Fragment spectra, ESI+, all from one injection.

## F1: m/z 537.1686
strong (>30%): 137.0460 [C5H5N4O+ (piece *n1cnc2c(=O)nc[nH]c21)] 231.0437
medium (5-30%): 85.0286 [C4H5O2+] 155.0815 [C7H11N2O2+] 185.0379 199.0717 [C8H11N2O4+] 265.0326 [C8H5N6O5+] 409.0856 [C13H13N8O8+]
weak (<5%): 70.0655 130.0499
Assignment: Likely Inosine, O=c1nc[nH]c2c1ncn2C1OC(CO)C(O)C1O (C10H12N4O5, [2M+H]+). Another ion of the same compound would help confirm this. Observed at 0.4 min.

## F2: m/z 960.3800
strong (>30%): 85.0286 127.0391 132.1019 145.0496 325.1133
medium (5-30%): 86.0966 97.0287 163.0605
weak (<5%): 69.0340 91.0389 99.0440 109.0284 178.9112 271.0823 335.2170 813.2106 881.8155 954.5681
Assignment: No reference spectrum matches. No formula scored well. Small ions: 163.0605 C6H11O5+, 132.1019 C6H14NO2+, 127.0391 C6H7O3+, 97.0287 C5H5O2+, 86.0966 C5H12N+, 85.0286 C4H5O2+. Observed at 0.4 min.

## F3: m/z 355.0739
strong (>30%): 130.0500 [C5H8NO3+] 131.0452 [C4H7N2O3+] 177.0330 [C5H9N2O3S+]
medium (5-30%): 76.0218 [C2H6NS+] 85.0398 [C3H5N2O+] 86.0966 [C5H12N+] 92.0166 [C2H6NOS+] 104.1071 [C5H14NO+] 107.9938 113.0349 [C4H5N2O2+] 131.9938 162.0221 [C5H8NO3S+] 179.0488 [C5H11N2O3S+] 184.0734 209.0051 [C5H9N2O3S2+] 211.0205 [C5H11N2O3S2+] 235.0209 [C7H11N2O3S2+] 355.0743 [C10H19N4O6S2+ precursor]
Assignment: Likely Cys-Gly disulfide, NC(CSSCC(N)C(=O)NCC(=O)O)C(=O)NCC(=O)O or a close isomer (C10H18N4O6S2, [M+H]+). Class: Carboxylic acids and derivatives. Observed at 0.4 min.
Chance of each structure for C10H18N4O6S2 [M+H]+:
  Cys-Gly disulfide, NC(CSSCC(N)C(=O)NCC(=O)O)C(=O)NCC(=O)O: 73%
  none of these: 27%

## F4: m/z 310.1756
strong (>30%): 70.0655 [C4H8N+] 76.0218 78.0176 84.0446 [C4H6NO+] 116.0707 [C5H10NO2+] 136.0758 [C8H10NO+] 213.1237 [C10H17N2O3+ (loss of C5H7NO)] 310.1761 [C15H24N3O4+ precursor]
medium (5-30%): 83.0606 [C4H7N2+] 98.0601 [C5H8NO+] 126.0551 [C6H8NO2+] 130.0502 [C5H8NO3+] 162.0221 164.0173 181.0436 182.0813 [C9H12NO3+] 195.1132 [C10H15N2O2+] 292.1290
Assignment: Likely Pro-Pro-Pro, O=C(O)C1CCCN1C(=O)C1CCCN1C(=O)C1CCCN1 or a close isomer (C15H23N3O4, [M+H]+). Class: Polypeptides. Observed at 0.4 min.
Chance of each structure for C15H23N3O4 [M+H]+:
  Pro-Pro-Pro, O=C(O)C1CCCN1C(=O)C1CCCN1C(=O)C1CCCN1: 74%
  none of these: 26%

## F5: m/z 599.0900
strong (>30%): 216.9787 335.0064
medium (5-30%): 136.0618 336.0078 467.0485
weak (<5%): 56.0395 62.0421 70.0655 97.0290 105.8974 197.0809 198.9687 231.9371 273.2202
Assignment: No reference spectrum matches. Ranked ion formulas (unconfirmed): C17H25N6O14P2+, score 0.26. Mass differences fit C5H8O4 to 467.0485. Small ions: 136.0618 C5H6N5+. Observed at 0.4 min.

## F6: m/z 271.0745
strong (>30%): 152.0708 [C8H10NO2+] 271.0747 [C11H15N2O4S+ precursor]
medium (5-30%): 134.0601 [C8H8NO+] 139.0502 [C6H7N2O2+] 150.0551 [C8H8NO2+] 175.0867 [C10H11N2O+ (loss of CH4O3S)] 176.0945 [C10H12N2O+•] 219.0767 [C11H11N2O3+ (loss of H4OS)] 227.0851 [C10H15N2O2S+ (loss of CO2)] 237.0871 [C11H13N2O4+ (loss of H2S)]
weak (<5%): 137.0458 149.0711 [C8H9N2O+] 153.0744 163.0867 [C9H11N2O+] 166.0737 220.0838
Assignment: [M+H]+ of C11H14N2O4S; best candidate, uncertain: Cc1ncc(CO)c(C2NC(C(=O)O)CS2)c1O. Class: Carboxylic acids and derivatives. Observed at 0.4 min.
Chance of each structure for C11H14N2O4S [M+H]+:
  Cc1ncc(CO)c(C2NC(C(=O)O)CS2)c1O: 55%
  Cc1ncc(CO)c(C=NC(CS)C(=O)O)c1O (in silico): 7%
  none of these: 38%

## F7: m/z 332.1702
strong (>30%): 85.0286 [C4H5O2+] 171.0655 [C8H11O4+] 332.1709 [C15H26NO7+ precursor]
medium (5-30%): 60.0812 [C3H10N+] 70.0654 [C4H8N+] 84.0810 [C5H10N+] 86.0965 [C5H12N+] 107.0493 [C7H7O+] 111.0446 [C6H7O2+] 115.0866 125.0598 [C7H9O2+] 129.1023 135.0440 [C8H7O2+] 153.0549 [C8H9O3+] 159.0277 169.0587 213.0762 [C10H13O5+] 255.0865 [C12H15O6+ (loss of C3H11NO)]
Assignment: A weak lead: CAR 8:2;O3, C15H25NO7, [M+H]+. Observed at 0.4 min.

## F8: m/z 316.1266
strong (>30%): 70.0655 [C4H8N+] 84.0809 [C5H10N+] 129.1024 [C6H13N2O+] 169.0585 [C5H10N2NaO3+] 316.1273 [C14H19N3NaO4+ precursor]
medium (5-30%): 72.0812 [C4H10N+] 86.0965 [C5H12N+] 88.0392 [C3H6NO2+] 120.0806 [C8H10N+] 130.0862 [C6H12NO2+] 142.0630 [C8H9NNa+] 151.0475 [C5H8N2NaO2+] 152.0319 [C5H7NNaO3+] 154.9415 214.9631 217.1189 [C9H17N2O4+ (loss of C5H2NNa)]
weak (<5%): 120.9308 261.0595
Assignment: Likely Phe-Gln, NC(=O)CCC(NC(=O)C(N)Cc1ccccc1)C(=O)O or a close isomer (C14H19N3O4, [M+Na]+). Class: Carboxylic acids and derivatives. Observed at 0.5 min.
Chance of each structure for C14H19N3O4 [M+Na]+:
  Phe-Gln, NC(=O)CCC(NC(=O)C(N)Cc1ccccc1)C(=O)O: 89%
  none of these: 11%

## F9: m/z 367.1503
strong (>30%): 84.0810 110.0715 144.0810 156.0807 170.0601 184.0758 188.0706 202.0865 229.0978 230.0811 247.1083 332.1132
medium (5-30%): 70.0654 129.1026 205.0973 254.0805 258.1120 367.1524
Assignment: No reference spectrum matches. Ranked ion formulas (unconfirmed): C17H23N2O7+, score 0.80. Assuming C17H23N2O7+: fragment formulas: 332.1132 C17H18NO6+, 258.1120 C15H16NO3+, 254.0805 C15H12NO3+, 247.1083 C13H15N2O3+, 230.0811 C13H12NO3+, 229.0978 C13H13N2O2+, 205.0973 C11H13N2O2+, 202.0865 C12H12NO2+, 188.0706 C11H10NO2+, 184.0758 C12H10NO+, 170.0601 C11H8NO+, 156.0807 C11H10N+, 144.0810 C10H10N+, 129.1026 C6H13N2O+, 84.0810 C5H10N+, 70.0654 C4H8N+. Mass differences fit H2O + NH3 to 332.1132, C6H10O5 to 205.0973. Observed at 0.5 min.

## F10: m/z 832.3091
strong (>30%): 120.0808 [C8H10N+] 145.0495 [C6H9O4+] 166.0865 [C9H12NO2+]
medium (5-30%): 85.0286 [C4H5O2+] 97.0286 [C5H5O2+] 127.0393 [C6H7O3+] 163.0600 [C6H11O5+] 325.1133 [C12H21O10+]
weak (<5%): 121.0845 131.0498 167.0897
Assignment: Best ion formula, uncertain: C33H54NO23+. Observed at 0.5 min.

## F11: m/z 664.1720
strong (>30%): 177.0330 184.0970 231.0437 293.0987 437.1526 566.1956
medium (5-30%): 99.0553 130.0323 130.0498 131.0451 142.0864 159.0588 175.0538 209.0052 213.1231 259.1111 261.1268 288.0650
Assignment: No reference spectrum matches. No formula scored well. Mass differences fit H3PO4 to 566.1956. Small ions: 142.0864 C7H12NO2+, 130.0498 C5H8NO3+, 99.0553 C4H7N2O+. Observed at 0.5 min.

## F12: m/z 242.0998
strong (>30%): 242.1001 [C9H17NNaO5+ precursor]
medium (5-30%): 83.0606 112.0370 [C3H7NNaO2+] 153.0523 [C6H10NaO3+ (loss of C3H7NO2)] 224.0897 [C9H15NNaO4+ (loss of H2O)]
weak (<5%): 84.0447 [C4H6NO+] 86.0965 [C5H12N+] 128.0315 [C3H7NNaO3+] 132.1018 [C6H14NO2+] 159.0654 [C7H11O4+ (loss of C2H6NNaO)] 181.0471 [C7H10NaO4+ (loss of C2H7NO)] 196.1446 197.1283
Assignment: Likely pantothenic acid, CC(C)(CO)C(O)C(=O)NCCC(=O)O (C9H17NO5, [M+Na]+). Class: Organooxygen compounds. Observed at 0.5 min.
Chance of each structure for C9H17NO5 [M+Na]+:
  pantothenic acid, CC(C)(CO)C(O)C(=O)NCCC(=O)O: 88%
  none of these: 12%

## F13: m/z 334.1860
strong (>30%): 85.0285 [C4H5O2+] 137.0599 [C8H9O2+] 334.1862 [C15H28NO7+ precursor]
medium (5-30%): 60.0813 [C3H10N+] 109.0649 [C7H9O+] 113.0598 [C6H9O2+] 127.0752 [C7H11O2+] 144.1022 [C7H14NO2+] 155.0705 [C8H11O3+] 173.0809 [C8H13O4+] 184.0972 [C9H14NO3+] 202.0705 [C8H12NO5+] 211.0972 243.0614 257.1027 [C12H17O6+ (loss of C3H11NO)] 261.1261
weak (<5%): 215.0905 261.0666
Assignment: A weak lead: CAR 8:1;O3, C15H27NO7, [M+H]+. Observed at 0.6 min.

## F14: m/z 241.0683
strong (>30%): 83.0605 159.0654 [C7H11O4+ (loss of C2H3NaO2)] 181.0474 [C7H10NaO4+ (loss of C2H4O2)] 241.0682 [C9H14NaO6+ precursor]
medium (5-30%): 191.9844 224.0894
weak (<5%): 64.8969
Assignment: Likely triacetin, CC(=O)OCC(COC(C)=O)OC(C)=O (C9H14O6, [M+Na]+). Observed at 0.6 min.
Chance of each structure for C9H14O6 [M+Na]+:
  triacetin, CC(=O)OCC(COC(C)=O)OC(C)=O: 84%
  none of these: 16%

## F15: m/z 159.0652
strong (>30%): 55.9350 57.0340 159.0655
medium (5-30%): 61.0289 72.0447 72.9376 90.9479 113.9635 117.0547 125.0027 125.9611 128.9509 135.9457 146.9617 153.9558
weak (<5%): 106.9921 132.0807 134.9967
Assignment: Best ion formula, uncertain: C7H11O4+. Observed at 0.6 min.

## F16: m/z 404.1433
strong (>30%): 104.1071 [C5H14NO+] 345.0712
medium (5-30%): 86.0966 [C5H12N+] 146.9818 221.0788 [C10H14NaO4+] 317.0930
weak (<5%): 70.0654 97.0285 116.9034 164.0018 176.2007 199.0958 203.0827 207.0820 331.2961 346.0747 399.8367 404.1477 [C17H23N3NaO7+ precursor]
Assignment: Likely formula C17H23N3O7 ([M+Na]+, ion C17H23N3NaO7+). Another ion of the same compound would help confirm this. Observed at 0.6 min.

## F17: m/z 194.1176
strong (>30%): 135.0441 [C8H7O2+ (loss of C3H9N)] 194.1177 [C11H16NO2+ precursor]
medium (5-30%): 58.0656 [C3H8N+] 188.9248
weak (<5%): 107.0494 170.9142
Assignment: [M]+ of C11H16NO2; best candidate, uncertain: (4-carboxyphenyl)methyl-trimethylazanium, C[N+](C)(C)Cc1ccc(C(=O)O)cc1. Observed at 0.6 min.
Chance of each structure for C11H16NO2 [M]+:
  (4-carboxyphenyl)methyl-trimethylazanium, C[N+](C)(C)Cc1ccc(C(=O)O)cc1: 57%
  (3-carboxyphenyl)methyl-trimethylazanium, C[N+](C)(C)Cc1cccc(C(=O)O)c1: 6%
  none of these: 37%

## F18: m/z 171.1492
strong (>30%): 72.0448 [C3H6NO+ (loss of C6H13N)] 89.0711 [C3H9N2O+ (loss of C6H10)] 171.1495 [C9H19N2O+ precursor]
medium (5-30%): 55.0547 [C4H7+] 83.0857 [C6H11+ (loss of C3H8N2O)] 86.0965 [C5H12N+ (loss of C4H7NO)] 148.9771
weak (<5%): 72.0812 [C4H10N+ (loss of C5H9NO)] 125.9614 130.9667 147.9329
Assignment: Likely formula C9H18N2O ([M+H]+, ion C9H19N2O+). Observed at 0.6 min.
Chance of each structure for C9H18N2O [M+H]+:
  3-Cyclohexyl-1,1-dimethylurea, CN(C)C(=O)NC1CCCCC1: 28%
  none of these: 72%

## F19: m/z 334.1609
strong (>30%): 60.0448 [C2H6NO+] 86.0966 [C5H12N+] 115.0504 [C4H7N2O2+] 132.1021 [C6H14NO2+] 137.0601 [C8H9O2+] 157.0614 [C6H9N2O3+] 175.0711 [C6H11N2O4+] 203.0662 [C7H11N2O5+]
medium (5-30%): 66.9937 85.0286 [C4H5O2+] 87.0558 [C3H7N2O+] 92.8653 101.0964 [C6H13O+] 120.0155 131.0815 [C5H11N2O2+] 201.1239 [C9H17N2O3+] 247.1300 [C10H19N2O5+ (loss of C3H5NO2)] 261.1281
Assignment: Tentatively Ser-Asp-Leu, CC(C)CC(NC(=O)C(CC(=O)O)NC(=O)C(N)CO)C(=O)O or a related isomer (C13H23N3O7, [M+H]+). Class: Polypeptides. Observed at 0.6 min.
Chance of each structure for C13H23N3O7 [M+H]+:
  Ser-Asp-Leu, CC(C)CC(NC(=O)C(CC(=O)O)NC(=O)C(N)CO)C(=O)O: 23%
  Ser-Asp-Ile, CCC(C)C(NC(=O)C(CC(=O)O)NC(=O)C(N)CO)C(=O)O: 8%
  none of these: 69%

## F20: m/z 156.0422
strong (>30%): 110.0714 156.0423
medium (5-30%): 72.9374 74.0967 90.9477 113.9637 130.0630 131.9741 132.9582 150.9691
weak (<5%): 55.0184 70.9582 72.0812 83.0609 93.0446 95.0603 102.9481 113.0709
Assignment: Likely inorganic or metal-containing ion. A better scan would help confirm this. Observed at 0.6 min.

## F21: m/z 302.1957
strong (>30%): 102.0914 [C5H12NO+] 302.1957 [C15H28NO5+ precursor]
medium (5-30%): 62.0604 [C2H8NO+] 70.0656 [C4H8N+] 81.0696 [C6H9+] 123.1169 [C9H15+]
weak (<5%): 54.0325 61.0293 84.0810 [C5H10N+] 86.0969 128.1071 159.0650 [C7H11O4+] 230.7869
Assignment: [M+H]+ of C15H27NO5; best candidate, uncertain: CC1(C)CC(OC(=O)CCC(=O)O)CC(C)(C)N1CCO. Observed at 0.7 min.
Chance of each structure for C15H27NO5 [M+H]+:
  CC1(C)CC(OC(=O)CCC(=O)O)CC(C)(C)N1CCO: 64%
  CC1(C)CC(O)CC(C)(C)N1CCOC(=O)CCC(=O)O: 5%
  CCON1C(C)(C)CC(OC(=O)CCC(=O)O)CC1(C)C: 4%
  CC(O)N1C(C)(C)CC(OC(=O)CCC(=O)O)CC1(C)C: 3%
  none of these: 24%

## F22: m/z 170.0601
strong (>30%): 170.0602 [C11H8NO+ precursor]
medium (5-30%): 72.0447 89.0711 115.0543 [C9H7+ (loss of C2HNO)] 142.0652 [C10H8N+ (loss of CO)]
weak (<5%): 83.0856 84.8884 88.9683 92.0496 93.0573 98.8516 128.9505 146.9616 160.0757
Assignment: [M+H-H2O]+ of C11H9NO2; best candidate, uncertain: Indoleacrylic acid, O=C(O)C=Cc1c[nH]c2ccccc12. Observed at 0.8 min.
Chance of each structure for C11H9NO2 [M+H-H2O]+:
  Indoleacrylic acid, O=C(O)C=Cc1c[nH]c2ccccc12: 61%
  3-amino-2-naphthoic acid, Nc1cc2ccccc2cc1C(=O)O: 8%
  none of these: 31%

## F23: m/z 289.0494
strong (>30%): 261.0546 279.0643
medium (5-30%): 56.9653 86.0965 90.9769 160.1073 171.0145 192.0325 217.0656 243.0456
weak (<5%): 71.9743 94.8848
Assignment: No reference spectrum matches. No formula scored well. Mass differences fit CO to 261.0546. Small ions: 86.0965 C5H12N+. Observed at 0.8 min.

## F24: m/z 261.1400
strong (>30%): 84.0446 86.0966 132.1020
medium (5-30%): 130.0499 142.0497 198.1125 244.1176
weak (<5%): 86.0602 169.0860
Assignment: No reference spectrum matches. No formula scored well. Small ions: 132.1020 C6H14NO2+, 86.0966 C5H12N+, 84.0446 C4H6NO+. Observed at 0.9 min.

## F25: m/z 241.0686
strong (>30%): 159.0656 [C7H11O4+ (loss of C2H3NaO2)] 181.0473 [C7H10NaO4+ (loss of C2H4O2)] 241.0685 [C9H14NaO6+ precursor]
weak (<5%): 57.0337 70.9709 81.8834 94.0151
Assignment: Likely triacetin, CC(=O)OCC(COC(C)=O)OC(C)=O (C9H14O6, [M+Na]+). Class: Glycerolipids. Observed at 1.1 min.
Chance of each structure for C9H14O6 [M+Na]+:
  triacetin, CC(=O)OCC(COC(C)=O)OC(C)=O: 78%
  none of these: 22%

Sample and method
Sample origin: Mus musculus
Acquired on: Q Exactive
Extract: methanol-water (1:1)
Material: liver
Method: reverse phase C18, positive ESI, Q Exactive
Study: ABX 3D Mouse Plates 1-16
Repository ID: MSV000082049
